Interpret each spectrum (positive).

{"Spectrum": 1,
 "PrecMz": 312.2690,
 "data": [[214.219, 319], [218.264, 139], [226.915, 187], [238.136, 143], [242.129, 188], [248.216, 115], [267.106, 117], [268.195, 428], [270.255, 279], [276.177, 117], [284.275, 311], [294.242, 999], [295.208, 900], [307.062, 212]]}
Precursor loses CO to 284.275. RT = 14.2 min

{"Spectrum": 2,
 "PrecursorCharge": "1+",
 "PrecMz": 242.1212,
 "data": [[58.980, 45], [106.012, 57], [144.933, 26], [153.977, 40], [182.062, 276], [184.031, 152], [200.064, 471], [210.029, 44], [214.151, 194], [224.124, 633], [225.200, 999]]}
Tentative composition C12H20NO2S+. A better scan would help confirm this. Much of the strong signal is not assigned to this ion. RT = 29.2 min

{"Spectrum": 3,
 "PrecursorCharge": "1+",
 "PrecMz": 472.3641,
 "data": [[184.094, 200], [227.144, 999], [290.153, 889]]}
Ion formula C26H50NO6+; adduct and structure open. A better scan would help confirm this. Much of the strong signal is not assigned to this ion. RT = 8.5 min

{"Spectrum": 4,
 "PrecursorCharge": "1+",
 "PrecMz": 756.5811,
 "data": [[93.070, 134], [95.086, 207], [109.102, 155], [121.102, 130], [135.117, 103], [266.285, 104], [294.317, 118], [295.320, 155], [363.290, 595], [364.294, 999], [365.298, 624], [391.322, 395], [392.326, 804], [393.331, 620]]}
Low-mass fragments fit 135.117 C10H15+, 121.102 C9H13+, 109.102 C8H13+, 95.086 C7H11+, 93.070 C7H9+. RT = 22.8 min

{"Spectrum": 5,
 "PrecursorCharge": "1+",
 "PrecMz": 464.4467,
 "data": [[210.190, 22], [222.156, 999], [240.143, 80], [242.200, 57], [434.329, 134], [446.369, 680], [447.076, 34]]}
Tentative composition C30H58NO2+. A better scan would help confirm this. Much of the strong signal is not assigned to this ion. RT = 16.9 min

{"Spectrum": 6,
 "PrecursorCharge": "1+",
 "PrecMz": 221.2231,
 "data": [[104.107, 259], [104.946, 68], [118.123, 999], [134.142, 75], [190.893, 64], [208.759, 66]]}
Low-mass fragments fit 118.123 C6H16NO+, 104.107 C5H14NO+. Often a marker: 104.107 (choline); isomers are possible. RT = 31.7 min

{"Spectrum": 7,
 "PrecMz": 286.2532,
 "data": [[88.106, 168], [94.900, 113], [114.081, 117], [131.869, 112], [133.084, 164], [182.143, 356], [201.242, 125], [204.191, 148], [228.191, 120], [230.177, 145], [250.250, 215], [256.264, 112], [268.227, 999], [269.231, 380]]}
Tentative composition C20H32N+. Much of the strong signal is not assigned to this ion. RT = 11.6 min

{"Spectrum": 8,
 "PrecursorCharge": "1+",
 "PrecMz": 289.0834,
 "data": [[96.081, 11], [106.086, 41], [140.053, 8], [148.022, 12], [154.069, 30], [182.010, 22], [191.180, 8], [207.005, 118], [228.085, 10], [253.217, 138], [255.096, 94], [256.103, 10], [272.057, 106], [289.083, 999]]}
Tentative composition C15H17N2S2+. (p = 0.66). RT = 7.5 min.
Annotated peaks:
m/z 96.081 C6H10N+
m/z 140.053 C7H10NS+
m/z 148.022 C8H6NS+
m/z 154.069 C8H12NS+
m/z 182.010 C8H8NS2+
m/z 207.005 C9H7N2S2+
m/z 228.085 C14H14NS+
m/z 255.096 C15H15N2S+
m/z 272.057 C15H14NS2+
m/z 289.083 C15H17N2S2+ (precursor)

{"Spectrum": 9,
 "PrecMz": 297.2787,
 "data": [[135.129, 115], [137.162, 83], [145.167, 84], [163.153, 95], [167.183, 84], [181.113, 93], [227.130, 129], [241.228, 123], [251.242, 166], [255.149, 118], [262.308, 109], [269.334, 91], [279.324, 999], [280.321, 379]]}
Tentative composition C19H37O2+. A better scan would help confirm this. Much of the strong signal is not assigned to this ion. RT = 11.3 min

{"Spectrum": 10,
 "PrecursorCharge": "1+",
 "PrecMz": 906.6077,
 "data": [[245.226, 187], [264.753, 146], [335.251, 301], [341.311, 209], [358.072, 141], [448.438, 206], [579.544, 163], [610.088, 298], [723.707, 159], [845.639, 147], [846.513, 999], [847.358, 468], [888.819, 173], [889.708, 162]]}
Tentative composition C47H89NO13P+. Much of the strong signal is not assigned to this ion. RT = 19.1 min

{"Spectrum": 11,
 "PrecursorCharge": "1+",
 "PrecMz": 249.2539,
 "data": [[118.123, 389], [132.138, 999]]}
Low-mass fragments fit 132.138 C7H18NO+, 118.123 C6H16NO+. RT = 25.8 min

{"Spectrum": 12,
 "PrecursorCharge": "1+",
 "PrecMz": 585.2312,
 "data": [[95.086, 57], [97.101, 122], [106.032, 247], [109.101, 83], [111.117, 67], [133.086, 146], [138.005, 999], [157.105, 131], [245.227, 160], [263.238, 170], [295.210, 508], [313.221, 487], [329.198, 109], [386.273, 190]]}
Low-mass fragments fit 133.086 C6H13O3+, 111.117 C8H15+, 109.101 C8H13+, 97.101 C7H13+, 95.086 C7H11+. RT = 8.7 min

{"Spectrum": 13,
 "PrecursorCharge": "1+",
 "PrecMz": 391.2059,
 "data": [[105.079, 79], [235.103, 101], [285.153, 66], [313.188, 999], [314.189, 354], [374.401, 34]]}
Formula candidates: C21H31N2O3S+, score 0.41. RT = 9.0 min

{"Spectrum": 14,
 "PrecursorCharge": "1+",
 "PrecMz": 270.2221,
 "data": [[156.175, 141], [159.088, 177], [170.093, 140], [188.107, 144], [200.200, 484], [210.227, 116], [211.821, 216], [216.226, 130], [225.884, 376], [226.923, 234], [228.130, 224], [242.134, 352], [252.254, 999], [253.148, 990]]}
Unassigned. RT = 8.8 min

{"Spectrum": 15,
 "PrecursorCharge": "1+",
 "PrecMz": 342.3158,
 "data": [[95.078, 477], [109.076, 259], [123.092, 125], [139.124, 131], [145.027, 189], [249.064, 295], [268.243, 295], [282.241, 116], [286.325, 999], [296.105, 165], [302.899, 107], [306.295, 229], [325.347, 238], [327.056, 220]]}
Precursor loses 2 H2O to 306.295. Low-mass fragments fit 139.124 C8H15N2+, 123.092 C7H11N2+, 109.076 C6H9N2+. RT = 16.9 min

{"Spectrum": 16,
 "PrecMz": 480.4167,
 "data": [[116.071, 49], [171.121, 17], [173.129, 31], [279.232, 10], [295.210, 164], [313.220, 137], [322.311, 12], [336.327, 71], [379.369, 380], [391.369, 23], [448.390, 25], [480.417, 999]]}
Low-mass fragments fit 173.129 C8H17N2O2+, 116.071 C5H10NO2+. RT = 10.1 min

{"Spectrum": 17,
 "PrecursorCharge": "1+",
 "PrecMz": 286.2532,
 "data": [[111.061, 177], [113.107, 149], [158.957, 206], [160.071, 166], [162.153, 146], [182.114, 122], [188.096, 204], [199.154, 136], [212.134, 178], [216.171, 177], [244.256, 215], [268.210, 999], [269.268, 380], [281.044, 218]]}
Tentative composition C20H32N+. Much of the strong signal is not assigned to this ion. RT = 11.0 min

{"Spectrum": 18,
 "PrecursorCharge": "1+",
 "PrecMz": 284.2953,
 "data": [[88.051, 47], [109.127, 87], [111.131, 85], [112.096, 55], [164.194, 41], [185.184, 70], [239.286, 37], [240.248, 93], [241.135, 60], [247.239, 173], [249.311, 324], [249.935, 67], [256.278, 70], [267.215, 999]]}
Tentative composition C18H38NO+. Much of the strong signal is not assigned to this ion. RT = 28.2 min

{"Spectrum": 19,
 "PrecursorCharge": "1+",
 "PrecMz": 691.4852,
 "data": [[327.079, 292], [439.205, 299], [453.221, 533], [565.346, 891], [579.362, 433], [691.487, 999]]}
Formula candidates: C44H68O4P+, score 0.24. RT = 24.4 min

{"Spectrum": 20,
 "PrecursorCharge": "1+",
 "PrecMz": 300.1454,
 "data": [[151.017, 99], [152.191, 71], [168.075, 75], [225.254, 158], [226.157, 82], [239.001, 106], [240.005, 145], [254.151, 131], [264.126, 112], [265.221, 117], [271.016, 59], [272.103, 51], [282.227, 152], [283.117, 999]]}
Formula candidates: C14H22NO6+, score 0.13. RT = 30.2 min

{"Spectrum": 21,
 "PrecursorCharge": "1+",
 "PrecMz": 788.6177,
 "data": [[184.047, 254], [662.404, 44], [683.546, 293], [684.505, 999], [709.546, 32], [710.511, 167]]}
Tentative composition C44H87NO8P+. RT = 22.9 min

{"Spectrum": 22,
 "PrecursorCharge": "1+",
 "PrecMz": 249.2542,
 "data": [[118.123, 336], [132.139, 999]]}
Low-mass fragments fit 132.139 C7H18NO+, 118.123 C6H16NO+. RT = 26.4 min

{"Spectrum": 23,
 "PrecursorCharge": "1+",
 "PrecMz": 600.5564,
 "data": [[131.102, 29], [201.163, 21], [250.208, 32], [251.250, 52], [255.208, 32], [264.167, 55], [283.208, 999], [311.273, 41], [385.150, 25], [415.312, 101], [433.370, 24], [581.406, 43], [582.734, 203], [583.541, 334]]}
Tentative composition C36H74NO5+. RT = 24.3 min

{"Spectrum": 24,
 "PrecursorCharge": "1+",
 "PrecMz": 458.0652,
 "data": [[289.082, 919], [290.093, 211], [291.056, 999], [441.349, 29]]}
Formula candidates: C20H16N3O8S+, score 0.08. RT = 7.5 min

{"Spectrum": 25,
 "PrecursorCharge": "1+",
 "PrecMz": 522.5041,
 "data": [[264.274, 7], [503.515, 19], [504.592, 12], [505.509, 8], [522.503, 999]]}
Likely inorganic or metal-containing ion. (p = 0.65). RT = 26.8 min

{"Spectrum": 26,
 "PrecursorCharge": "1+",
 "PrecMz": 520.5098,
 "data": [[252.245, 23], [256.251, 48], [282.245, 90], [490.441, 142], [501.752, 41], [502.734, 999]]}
Tentative composition C34H66NO2+. Much of the strong signal is not assigned to this ion. RT = 21.2 min

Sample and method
Source: Homo sapiens
Instrument: LTQ Orbitrap Velos
Study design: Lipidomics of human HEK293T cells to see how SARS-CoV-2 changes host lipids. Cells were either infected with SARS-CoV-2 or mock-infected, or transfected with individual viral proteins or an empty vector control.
Sample metadata: treatment: mock infection; strain: HEK293T-ACE2; material: cells
Dataset: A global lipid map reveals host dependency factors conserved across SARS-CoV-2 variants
